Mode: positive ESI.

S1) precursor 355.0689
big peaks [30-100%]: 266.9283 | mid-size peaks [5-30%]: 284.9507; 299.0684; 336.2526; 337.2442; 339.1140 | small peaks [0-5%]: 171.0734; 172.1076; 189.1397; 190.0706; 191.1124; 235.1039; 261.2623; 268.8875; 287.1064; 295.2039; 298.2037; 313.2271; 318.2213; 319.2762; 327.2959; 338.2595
Reads as siloxane background ion. A better scan would help confirm this. Elutes at 8.0 min.

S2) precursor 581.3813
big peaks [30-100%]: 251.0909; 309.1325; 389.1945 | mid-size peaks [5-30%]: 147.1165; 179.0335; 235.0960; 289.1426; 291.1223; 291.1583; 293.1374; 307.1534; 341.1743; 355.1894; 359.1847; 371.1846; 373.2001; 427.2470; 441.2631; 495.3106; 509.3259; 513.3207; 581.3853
Best ion formula, uncertain: C36H53O6+. Elutes at 7.8 min.
Assigned peaks: 147.1165: C11H15+; 179.0335: C9H7O4+; 235.0960: C13H15O4+; 251.0909: C13H15O5+; 289.1426: C17H21O4+; 291.1223: C16H19O5+; 291.1583: C17H23O4+; 293.1374: C16H21O5+; 307.1534: C17H23O5+; 309.1325: C16H21O6+; 341.1743: C21H25O4+; 355.1894: C22H27O4+; 359.1847: C21H27O5+; 371.1846: C22H27O5+; 373.2001: C22H29O5+; 389.1945: C22H29O6+; 427.2470: C26H35O5+; 441.2631: C27H37O5+; 495.3106: C31H43O5+ (loss of C5H10O); 509.3259: C32H45O5+ (loss of C4H8O); 513.3207: C31H45O6+ (loss of C5H8); 581.3853: precursor

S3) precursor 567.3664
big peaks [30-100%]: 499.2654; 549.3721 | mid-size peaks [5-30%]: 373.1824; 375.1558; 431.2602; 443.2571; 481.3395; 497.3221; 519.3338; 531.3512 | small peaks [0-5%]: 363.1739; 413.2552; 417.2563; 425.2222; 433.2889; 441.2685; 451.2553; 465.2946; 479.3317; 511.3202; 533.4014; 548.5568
Composition C35H51O6+; not identified further. A better scan would help confirm this. Much of the strong signal is not assigned to this ion. Elutes at 7.9 min.

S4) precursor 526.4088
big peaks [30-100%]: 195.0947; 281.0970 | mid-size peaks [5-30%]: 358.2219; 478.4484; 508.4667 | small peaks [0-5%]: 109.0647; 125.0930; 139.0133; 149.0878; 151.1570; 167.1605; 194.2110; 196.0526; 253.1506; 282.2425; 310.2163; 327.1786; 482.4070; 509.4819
Composition C30H56NO6+; not identified further. A better scan would help confirm this. Elutes at 7.9 min.

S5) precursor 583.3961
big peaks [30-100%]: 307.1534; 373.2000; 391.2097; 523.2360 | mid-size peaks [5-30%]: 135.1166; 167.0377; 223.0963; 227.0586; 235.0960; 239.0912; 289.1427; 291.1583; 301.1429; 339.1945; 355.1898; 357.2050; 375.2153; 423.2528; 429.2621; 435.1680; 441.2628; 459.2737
Ranked ion formulas (unconfirmed): C36H55O6+ (80% of fragment height). If C36H55O6+: fragments: 459.2737 C27H39O6+, 441.2628 C27H37O5+, 429.2621 C26H37O5+, 423.2528 C27H35O4+, 391.2097 C22H31O6+, 375.2153 C22H31O5+, 373.2000 C22H29O5+, 357.2050 C22H29O4+, 355.1898 C22H27O4+, 339.1945 C22H27O3+, 307.1534 C17H23O5+, 301.1429 C18H21O4+, 291.1583 C17H23O4+, 289.1427 C17H21O4+, 239.0912 C12H15O5+, 235.0960 C13H15O4+, 223.0963 C12H15O4+, 135.1166 C10H15+. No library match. Elutes at 7.8 min.

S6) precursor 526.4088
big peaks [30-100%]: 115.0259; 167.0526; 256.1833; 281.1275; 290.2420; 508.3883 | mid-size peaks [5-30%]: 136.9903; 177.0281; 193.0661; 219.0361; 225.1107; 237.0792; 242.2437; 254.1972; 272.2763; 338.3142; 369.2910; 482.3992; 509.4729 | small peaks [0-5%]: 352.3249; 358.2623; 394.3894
Best ion formula, uncertain: C30H56NO6+. A better scan would help confirm this. Much of the strong signal is not assigned to this ion. Elutes at 7.6 min.

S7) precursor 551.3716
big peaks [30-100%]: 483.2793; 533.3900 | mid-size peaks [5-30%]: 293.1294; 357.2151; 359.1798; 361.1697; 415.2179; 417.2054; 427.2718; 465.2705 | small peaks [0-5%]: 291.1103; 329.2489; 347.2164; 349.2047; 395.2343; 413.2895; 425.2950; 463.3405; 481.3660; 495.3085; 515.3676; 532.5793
Best ion formula, uncertain: C35H51O5+. A better scan would help confirm this. Much of the strong signal is not assigned to this ion. Elutes at 8.0 min.

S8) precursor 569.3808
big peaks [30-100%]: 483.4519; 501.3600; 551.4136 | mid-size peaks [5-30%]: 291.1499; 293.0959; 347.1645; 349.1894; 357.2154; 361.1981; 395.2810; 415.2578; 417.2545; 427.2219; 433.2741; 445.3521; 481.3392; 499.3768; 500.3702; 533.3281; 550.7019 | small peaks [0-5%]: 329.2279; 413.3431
Composition C35H53O6+; not identified further. A better scan would help confirm this. Much of the strong signal is not assigned to this ion. Elutes at 7.7 min.

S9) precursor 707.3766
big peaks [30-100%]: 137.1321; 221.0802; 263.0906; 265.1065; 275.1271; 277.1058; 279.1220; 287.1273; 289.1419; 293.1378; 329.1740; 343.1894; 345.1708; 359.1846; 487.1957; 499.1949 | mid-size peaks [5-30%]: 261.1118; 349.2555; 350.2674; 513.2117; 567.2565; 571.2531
Ranked ion formulas (unconfirmed): C41H55O10+ (91% of fragment height). The first would be C41H54O10 as [M+H]+. If C41H55O10+: assigned ions: 571.2531 C31H39O10+, 567.2565 C32H39O9+, 513.2117 C28H33O9+, 499.1949 C27H31O9+, 487.1957 C26H31O9+, 359.1846 C21H27O5+, 343.1894 C21H27O4+, 329.1740 C20H25O4+, 293.1378 C16H21O5+, 289.1419 C17H21O4+, 287.1273 C17H19O4+, 279.1220 C15H19O5+, 277.1058 C15H17O5+, 275.1271 C16H19O4+, 265.1065 C14H17O5+, 263.0906 C14H15O5+, 261.1118 C15H17O4+, 221.0802 C12H13O4+, 137.1321 C10H17+. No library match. Elutes at 7.9 min.

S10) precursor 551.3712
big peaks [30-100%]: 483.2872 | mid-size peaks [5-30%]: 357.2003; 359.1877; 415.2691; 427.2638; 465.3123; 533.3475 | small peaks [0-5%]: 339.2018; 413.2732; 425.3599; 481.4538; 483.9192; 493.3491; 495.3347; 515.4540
Best ion formula, uncertain: C35H51O5+. A better scan would help confirm this. Much of the strong signal is not assigned to this ion. Elutes at 7.9 min.

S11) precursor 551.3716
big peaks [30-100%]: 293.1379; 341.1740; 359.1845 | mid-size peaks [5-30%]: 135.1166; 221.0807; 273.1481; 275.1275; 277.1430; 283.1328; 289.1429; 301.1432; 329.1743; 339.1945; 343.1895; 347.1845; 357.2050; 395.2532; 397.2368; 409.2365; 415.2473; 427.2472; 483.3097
Best ion formula, uncertain: C35H51O5+. Elutes at 8.0 min.
Assigned peaks: 135.1166: C10H15+; 221.0807: C12H13O4+; 273.1481: C17H21O3+; 275.1275: C16H19O4+; 277.1430: C16H21O4+; 283.1328: C18H19O3+; 289.1429: C17H21O4+; 293.1379: C16H21O5+; 301.1432: C18H21O4+; 329.1743: C20H25O4+; 339.1945: C22H27O3+; 341.1740: C21H25O4+; 343.1895: C21H27O4+; 347.1845: C20H27O5+; 357.2050: C22H29O4+; 359.1845: C21H27O5+; 397.2368: C25H33O4+; 409.2365: C26H33O4+; 415.2473: C25H35O5+; 427.2472: C26H35O5+; 483.3097: C30H43O5+ (loss of C5H8)

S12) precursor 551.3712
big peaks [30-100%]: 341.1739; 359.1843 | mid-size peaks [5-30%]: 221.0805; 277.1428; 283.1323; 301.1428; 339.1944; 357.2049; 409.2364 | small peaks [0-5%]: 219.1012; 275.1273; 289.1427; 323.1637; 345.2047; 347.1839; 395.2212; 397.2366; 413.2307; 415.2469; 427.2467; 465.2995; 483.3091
Likely formula C35H50O5 ([M+H]+, ion C35H51O5+). Elutes at 7.9 min.
Assigned peaks: 221.0805: C12H13O4+; 277.1428: C16H21O4+; 283.1323: C18H19O3+; 301.1428: C18H21O4+; 339.1944: C22H27O3+; 341.1739: C21H25O4+; 357.2049: C22H29O4+; 359.1843: C21H27O5+; 397.2366: C25H33O4+; 409.2364: C26H33O4+; 413.2307: C25H33O5+

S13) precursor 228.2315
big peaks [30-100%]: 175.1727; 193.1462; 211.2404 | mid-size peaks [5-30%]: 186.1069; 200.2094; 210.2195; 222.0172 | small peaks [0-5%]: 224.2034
Best ion formula, uncertain: C14H30NO+. A better scan would help confirm this. Much of the strong signal is not assigned to this ion. Elutes at 8.0 min.

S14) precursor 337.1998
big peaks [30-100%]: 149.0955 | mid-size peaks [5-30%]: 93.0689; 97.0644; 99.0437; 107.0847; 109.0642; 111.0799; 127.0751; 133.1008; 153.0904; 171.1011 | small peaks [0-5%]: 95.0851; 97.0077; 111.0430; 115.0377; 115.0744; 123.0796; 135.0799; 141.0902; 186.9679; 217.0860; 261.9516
Best ion formula, uncertain: C19H29O5+. This spectrum alone may not be enough to confirm it. Elutes at 7.8 min.
Assigned peaks: 93.0689: C7H9+; 97.0644: C6H9O+; 99.0437: C5H7O2+; 107.0847: C8H11+; 109.0642: C7H9O+; 111.0799: C7H11O+; 123.0796: C8H11O+; 127.0751: C7H11O2+; 133.1008: C10H13+; 149.0955: C10H13O+; 153.0904: C9H13O2+; 171.1011: C9H15O3+

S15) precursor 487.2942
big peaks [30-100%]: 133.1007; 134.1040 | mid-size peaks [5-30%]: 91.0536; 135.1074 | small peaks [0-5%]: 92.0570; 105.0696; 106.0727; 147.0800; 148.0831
Low-mass fragments fit 133.1007 C10H13+, 91.0536 C7H7+. Ranked ion formulas (unconfirmed): C31H39N2O3+ (88% of fragment height). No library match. Elutes at 7.8 min.

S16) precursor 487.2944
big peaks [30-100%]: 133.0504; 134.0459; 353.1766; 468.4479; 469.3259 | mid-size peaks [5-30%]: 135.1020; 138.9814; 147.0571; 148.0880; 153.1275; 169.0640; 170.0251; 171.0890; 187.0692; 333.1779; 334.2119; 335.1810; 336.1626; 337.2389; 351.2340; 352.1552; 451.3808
Low-mass fragments fit 153.1275 C10H17O+, 133.0504 C6H5N4+. No confident formula. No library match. Elutes at 7.6 min.

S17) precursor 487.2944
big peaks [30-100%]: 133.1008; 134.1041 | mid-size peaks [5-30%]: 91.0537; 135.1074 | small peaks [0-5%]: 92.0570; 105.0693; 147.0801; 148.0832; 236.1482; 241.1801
Low-mass fragments fit 133.1008 C10H13+, 91.0537 C7H7+. Ranked ion formulas (unconfirmed): C31H39N2O3+ (84% of fragment height). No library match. Elutes at 7.6 min.

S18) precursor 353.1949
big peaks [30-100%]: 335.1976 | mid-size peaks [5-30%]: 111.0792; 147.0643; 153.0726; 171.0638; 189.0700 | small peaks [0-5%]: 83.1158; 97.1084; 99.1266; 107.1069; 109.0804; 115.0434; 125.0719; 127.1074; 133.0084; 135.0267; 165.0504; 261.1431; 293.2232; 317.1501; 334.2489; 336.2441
Composition C19H29O6+; not identified further. A better scan would help confirm this. Much of the strong signal is not assigned to this ion. Elutes at 7.8 min.

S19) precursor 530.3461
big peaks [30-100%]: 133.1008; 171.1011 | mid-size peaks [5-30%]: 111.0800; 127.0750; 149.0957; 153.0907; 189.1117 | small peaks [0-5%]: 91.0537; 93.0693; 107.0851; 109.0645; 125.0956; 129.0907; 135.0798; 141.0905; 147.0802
Likely formula C31H44O6 ([M+NH4]+, ion C31H48NO6+). Elutes at 7.8 min.
Assigned peaks: 111.0800: C7H11O+; 127.0750: C7H11O2+; 133.1008: C10H13+; 149.0957: C10H13O+; 153.0907: C9H13O2+; 171.1011: C9H15O3+; 189.1117: C9H17O4+

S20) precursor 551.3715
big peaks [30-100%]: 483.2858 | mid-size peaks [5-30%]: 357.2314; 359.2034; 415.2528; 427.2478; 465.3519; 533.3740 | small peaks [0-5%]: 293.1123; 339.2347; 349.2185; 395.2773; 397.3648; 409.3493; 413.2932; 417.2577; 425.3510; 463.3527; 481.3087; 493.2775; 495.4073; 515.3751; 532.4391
Best ion formula, uncertain: C35H51O5+. A better scan would help confirm this. Much of the strong signal is not assigned to this ion. Elutes at 7.6 min.

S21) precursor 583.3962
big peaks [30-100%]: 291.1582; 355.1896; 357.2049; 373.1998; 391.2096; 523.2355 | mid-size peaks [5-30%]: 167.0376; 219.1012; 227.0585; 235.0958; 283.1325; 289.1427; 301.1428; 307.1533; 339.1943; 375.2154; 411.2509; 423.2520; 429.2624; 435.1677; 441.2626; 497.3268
Ranked ion formulas (unconfirmed): C36H55O6+ (84% of fragment height). If C36H55O6+: peaks explained: 497.3268 C31H45O5+, 441.2626 C27H37O5+, 429.2624 C26H37O5+, 423.2520 C27H35O4+, 411.2509 C26H35O4+, 391.2096 C22H31O6+, 375.2154 C22H31O5+, 373.1998 C22H29O5+, 357.2049 C22H29O4+, 355.1896 C22H27O4+, 339.1943 C22H27O3+, 307.1533 C17H23O5+, 301.1428 C18H21O4+, 291.1582 C17H23O4+, 289.1427 C17H21O4+, 283.1325 C18H19O3+, 235.0958 C13H15O4+, 219.1012 C13H15O3+. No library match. Elutes at 7.6 min.

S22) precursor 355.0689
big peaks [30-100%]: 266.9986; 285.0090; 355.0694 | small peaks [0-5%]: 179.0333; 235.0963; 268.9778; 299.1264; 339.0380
Reads as siloxane background ion. Elutes at 8.0 min.

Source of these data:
Source given for the study: soil microbial community
Mass spectrometer: LTQ Orbitrap Velos Pro
Study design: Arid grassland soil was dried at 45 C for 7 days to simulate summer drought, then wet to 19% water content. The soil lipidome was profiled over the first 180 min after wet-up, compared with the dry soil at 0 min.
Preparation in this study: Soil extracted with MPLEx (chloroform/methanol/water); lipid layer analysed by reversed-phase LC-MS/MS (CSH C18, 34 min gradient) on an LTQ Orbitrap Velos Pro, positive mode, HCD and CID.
Time: 20 min after wet-up
Method: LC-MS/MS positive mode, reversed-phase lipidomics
Material: arid grassland soil
Treatment: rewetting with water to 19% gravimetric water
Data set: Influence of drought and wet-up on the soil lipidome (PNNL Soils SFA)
